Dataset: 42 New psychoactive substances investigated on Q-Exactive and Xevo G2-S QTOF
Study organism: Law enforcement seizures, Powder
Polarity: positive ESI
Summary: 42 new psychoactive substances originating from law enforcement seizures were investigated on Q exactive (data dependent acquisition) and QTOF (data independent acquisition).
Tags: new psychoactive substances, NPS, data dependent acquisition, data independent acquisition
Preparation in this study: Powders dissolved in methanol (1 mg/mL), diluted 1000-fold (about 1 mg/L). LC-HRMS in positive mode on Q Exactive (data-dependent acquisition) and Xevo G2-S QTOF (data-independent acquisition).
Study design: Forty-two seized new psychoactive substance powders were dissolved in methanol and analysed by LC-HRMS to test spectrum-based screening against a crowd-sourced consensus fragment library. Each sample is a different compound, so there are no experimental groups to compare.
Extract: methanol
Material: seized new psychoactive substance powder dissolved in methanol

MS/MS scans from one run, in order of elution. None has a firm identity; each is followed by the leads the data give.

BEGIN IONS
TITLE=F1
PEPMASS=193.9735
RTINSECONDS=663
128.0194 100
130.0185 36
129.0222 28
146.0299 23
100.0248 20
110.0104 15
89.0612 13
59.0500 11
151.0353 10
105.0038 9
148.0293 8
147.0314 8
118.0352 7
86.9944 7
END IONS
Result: Unknown.

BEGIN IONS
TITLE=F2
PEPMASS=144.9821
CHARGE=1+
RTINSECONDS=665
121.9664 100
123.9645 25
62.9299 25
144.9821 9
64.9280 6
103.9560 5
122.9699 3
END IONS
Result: Reads as inorganic or metal-containing ion. Confidence 0.80.

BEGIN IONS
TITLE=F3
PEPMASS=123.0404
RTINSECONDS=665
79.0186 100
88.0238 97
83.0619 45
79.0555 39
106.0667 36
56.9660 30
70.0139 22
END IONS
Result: Not annotated.

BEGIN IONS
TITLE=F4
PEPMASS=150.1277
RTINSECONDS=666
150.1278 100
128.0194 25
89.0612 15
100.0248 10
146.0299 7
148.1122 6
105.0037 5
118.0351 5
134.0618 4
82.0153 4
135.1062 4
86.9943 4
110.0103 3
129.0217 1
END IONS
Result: Composition C10H16N+; not identified further. This scan alone may not settle the call.

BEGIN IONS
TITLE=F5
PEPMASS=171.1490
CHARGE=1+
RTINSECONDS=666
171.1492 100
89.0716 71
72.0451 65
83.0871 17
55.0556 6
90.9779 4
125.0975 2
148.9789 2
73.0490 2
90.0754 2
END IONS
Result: Ion C9H19N2O+, likely [M+H]+ of C9H18N2O; structure open. Confidence 0.90.
Assigned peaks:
55.0556: C4H7+
72.0451: C3H6NO+ (loss of C6H13N)
83.0871: C6H11+ (loss of C3H8N2O)
89.0716: C3H9N2O+ (loss of C6H10)
171.1492: precursor
Structure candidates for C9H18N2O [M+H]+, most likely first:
3-Cyclohexyl-1,1-dimethylurea, CN(C)C(=O)NC1CCCCC1: 0.28
none of these: 0.72

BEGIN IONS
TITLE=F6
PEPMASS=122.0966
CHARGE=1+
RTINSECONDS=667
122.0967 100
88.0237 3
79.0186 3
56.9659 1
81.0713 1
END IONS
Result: Composition C8H12N+; not identified further. This scan alone may not settle the call.

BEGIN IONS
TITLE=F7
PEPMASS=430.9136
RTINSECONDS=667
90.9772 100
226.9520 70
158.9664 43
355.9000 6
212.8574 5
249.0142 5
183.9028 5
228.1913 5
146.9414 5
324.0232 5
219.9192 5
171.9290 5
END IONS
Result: Reads as inorganic or metal-containing ion. Confidence 0.80.

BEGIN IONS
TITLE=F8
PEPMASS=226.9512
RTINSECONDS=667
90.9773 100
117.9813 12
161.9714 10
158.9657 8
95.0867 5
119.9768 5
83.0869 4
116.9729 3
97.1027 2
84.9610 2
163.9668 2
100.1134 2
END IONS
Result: Reads as inorganic or metal-containing ion. Confidence 0.80.

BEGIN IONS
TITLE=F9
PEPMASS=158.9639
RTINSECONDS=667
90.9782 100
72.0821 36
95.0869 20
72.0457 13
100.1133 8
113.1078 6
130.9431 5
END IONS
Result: Unassigned.

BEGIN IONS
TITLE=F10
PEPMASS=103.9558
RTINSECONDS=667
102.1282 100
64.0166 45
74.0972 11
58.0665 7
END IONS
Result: No confident match or formula.

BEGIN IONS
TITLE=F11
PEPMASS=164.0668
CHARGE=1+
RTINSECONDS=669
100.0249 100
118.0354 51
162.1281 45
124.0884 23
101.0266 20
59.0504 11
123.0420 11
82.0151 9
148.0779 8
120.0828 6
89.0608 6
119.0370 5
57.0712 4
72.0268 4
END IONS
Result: No confident match or formula.

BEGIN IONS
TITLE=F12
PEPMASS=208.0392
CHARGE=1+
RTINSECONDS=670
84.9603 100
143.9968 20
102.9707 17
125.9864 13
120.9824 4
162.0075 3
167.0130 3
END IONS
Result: Probably not a sample metabolite as such: calcium adduct ion, CaC7H10N3O2+. Confidence 0.80.

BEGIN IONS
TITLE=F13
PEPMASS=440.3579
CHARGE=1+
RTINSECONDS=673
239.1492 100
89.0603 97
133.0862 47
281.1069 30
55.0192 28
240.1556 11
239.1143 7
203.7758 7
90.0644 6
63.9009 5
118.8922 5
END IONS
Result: Tentative composition C22H50NO7+. The call may need more than this one scan. Confidence 0.69.
Assigned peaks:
55.0192: C3H3O+
89.0603: C4H9O2+
133.0862: C6H13O3+
239.1143: C9H19O7+
239.1492: C10H23O6+
Structure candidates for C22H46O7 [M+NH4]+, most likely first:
CCCCCCCCCCOCCOCCOCCOCCOCCOCCO: 0.30
CC(C)CCCCCCCOCCOCCOCCOCCOCCOCCO: 0.03
none of these: 0.67

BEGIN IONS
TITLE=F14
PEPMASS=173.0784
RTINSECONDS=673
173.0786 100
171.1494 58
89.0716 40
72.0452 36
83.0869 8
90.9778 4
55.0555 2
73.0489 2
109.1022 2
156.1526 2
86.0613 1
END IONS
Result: Composition C6H14NaO4+; not identified further. This ion alone may not settle the call. Some main peaks are unassigned, so the spectrum may be mixed.

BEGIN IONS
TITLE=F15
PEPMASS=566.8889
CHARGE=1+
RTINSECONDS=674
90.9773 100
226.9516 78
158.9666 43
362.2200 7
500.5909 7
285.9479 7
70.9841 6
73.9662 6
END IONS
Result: Reads as inorganic or metal-containing ion. Confidence 0.80.

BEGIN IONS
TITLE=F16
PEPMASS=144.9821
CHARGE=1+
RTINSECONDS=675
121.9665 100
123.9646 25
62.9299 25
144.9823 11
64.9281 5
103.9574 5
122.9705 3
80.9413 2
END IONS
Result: Reads as inorganic or metal-containing ion. Confidence 0.80.

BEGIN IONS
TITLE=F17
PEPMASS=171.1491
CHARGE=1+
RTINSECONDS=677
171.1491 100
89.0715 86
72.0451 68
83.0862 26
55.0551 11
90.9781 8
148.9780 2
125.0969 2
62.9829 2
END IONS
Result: Ion C9H19N2O+, likely [M+H]+ of C9H18N2O; structure open. Confidence 0.90.
Assigned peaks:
55.0551: C4H7+
72.0451: C3H6NO+ (loss of C6H13N)
83.0862: C6H11+ (loss of C3H8N2O)
89.0715: C3H9N2O+ (loss of C6H10)
171.1491: precursor
Structure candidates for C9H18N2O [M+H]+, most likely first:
3-Cyclohexyl-1,1-dimethylurea, CN(C)C(=O)NC1CCCCC1: 0.28
none of these: 0.72

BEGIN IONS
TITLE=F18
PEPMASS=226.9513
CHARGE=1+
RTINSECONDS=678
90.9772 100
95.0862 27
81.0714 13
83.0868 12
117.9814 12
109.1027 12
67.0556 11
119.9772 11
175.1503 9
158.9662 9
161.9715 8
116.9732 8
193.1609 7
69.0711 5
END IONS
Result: Probably not a sample metabolite as such: salt cluster ion, C3HO4F3Na3+. Confidence 0.95.

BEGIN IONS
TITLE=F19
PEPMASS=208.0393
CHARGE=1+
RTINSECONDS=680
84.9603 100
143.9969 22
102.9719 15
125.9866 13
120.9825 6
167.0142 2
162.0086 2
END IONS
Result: Probably not a sample metabolite as such: calcium adduct ion, CaC7H10N3O2+. Confidence 0.80.

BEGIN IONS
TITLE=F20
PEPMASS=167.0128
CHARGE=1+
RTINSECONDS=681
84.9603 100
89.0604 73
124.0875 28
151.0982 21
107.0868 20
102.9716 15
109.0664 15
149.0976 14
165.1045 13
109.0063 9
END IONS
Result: Probably not a sample metabolite as such: calcium adduct ion, CaC5H7N2O2+. This scan alone may not settle the call. Confidence 0.86.

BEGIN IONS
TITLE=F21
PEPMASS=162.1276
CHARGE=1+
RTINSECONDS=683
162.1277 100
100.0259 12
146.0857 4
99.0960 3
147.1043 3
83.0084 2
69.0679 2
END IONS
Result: Tentative composition C11H16N+. This scan alone may not settle the call.

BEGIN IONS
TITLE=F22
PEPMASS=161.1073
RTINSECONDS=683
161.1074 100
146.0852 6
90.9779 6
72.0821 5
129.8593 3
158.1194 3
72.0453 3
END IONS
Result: Composition C10H13N2+; not identified further. This scan alone may not settle the call.

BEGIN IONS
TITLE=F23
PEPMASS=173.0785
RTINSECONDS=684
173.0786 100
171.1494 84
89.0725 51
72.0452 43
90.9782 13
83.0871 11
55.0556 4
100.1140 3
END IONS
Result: Tentative composition C6H14NaO4+. This ion alone may not settle the call. Some main peaks are unassigned, so the spectrum may be mixed.

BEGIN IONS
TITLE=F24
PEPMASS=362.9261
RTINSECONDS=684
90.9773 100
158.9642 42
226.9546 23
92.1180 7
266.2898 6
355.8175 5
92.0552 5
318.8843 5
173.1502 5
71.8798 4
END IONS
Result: Reads as inorganic or metal-containing ion. Confidence 0.80.

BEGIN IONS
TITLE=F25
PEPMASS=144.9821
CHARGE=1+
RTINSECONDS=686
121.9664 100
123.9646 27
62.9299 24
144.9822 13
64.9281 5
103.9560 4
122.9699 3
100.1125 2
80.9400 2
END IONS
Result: Reads as inorganic or metal-containing ion. Confidence 0.80.

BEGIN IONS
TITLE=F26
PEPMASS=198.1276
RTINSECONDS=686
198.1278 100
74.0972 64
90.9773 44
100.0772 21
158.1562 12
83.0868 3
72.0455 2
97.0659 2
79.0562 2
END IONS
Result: Low-mass fragments fit 83.0868 C6H11+, 74.0972 C4H12N+.

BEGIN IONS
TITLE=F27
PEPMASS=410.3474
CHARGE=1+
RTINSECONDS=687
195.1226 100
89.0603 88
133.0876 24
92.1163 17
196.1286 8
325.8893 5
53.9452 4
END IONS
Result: Ion C21H48NO6+, likely [M+NH4]+ of C21H44O6; structure open. Confidence 0.83.
Assigned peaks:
195.1226: C8H19O5+

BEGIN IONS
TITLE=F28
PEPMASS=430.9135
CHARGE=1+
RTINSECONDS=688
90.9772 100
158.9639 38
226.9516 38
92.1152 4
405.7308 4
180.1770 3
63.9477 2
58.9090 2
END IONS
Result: Reads as inorganic or metal-containing ion. Confidence 0.80.

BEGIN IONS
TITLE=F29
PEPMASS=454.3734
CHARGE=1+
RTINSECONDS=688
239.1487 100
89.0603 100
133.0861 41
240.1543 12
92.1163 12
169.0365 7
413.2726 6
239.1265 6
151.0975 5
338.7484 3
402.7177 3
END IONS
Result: Ion C23H52NO7+, likely [M+NH4]+ of C23H48O7; structure open. Confidence 0.77.
Assigned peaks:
89.0603: C4H9O2+
133.0861: C6H13O3+
151.0975: C6H15O4+
169.0365: C4H9O7+
239.1487: C10H23O6+
